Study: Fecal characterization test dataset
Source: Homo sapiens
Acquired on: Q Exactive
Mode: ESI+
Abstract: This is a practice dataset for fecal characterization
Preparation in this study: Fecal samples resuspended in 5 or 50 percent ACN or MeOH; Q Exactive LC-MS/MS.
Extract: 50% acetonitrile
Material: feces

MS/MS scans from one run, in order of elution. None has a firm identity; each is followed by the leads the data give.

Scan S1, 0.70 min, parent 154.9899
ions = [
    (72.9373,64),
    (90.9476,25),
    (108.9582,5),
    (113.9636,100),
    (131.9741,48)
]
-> Reads as inorganic or metal-containing ion.

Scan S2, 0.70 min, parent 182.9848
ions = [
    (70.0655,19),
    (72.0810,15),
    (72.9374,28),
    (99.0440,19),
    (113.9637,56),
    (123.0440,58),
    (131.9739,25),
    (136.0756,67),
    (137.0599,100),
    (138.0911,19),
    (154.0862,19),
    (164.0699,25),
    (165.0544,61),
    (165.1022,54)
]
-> Reads as inorganic or metal-containing ion. This scan alone may not settle the call.

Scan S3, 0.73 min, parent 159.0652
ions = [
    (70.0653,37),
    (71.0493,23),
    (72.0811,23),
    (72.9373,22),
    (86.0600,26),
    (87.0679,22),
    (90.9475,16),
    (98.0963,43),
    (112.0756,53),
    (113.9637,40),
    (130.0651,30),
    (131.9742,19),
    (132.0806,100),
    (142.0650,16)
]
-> Fragments with one fitting formula: 86.0600 C4H8NO+, 71.0493 C4H7O+.
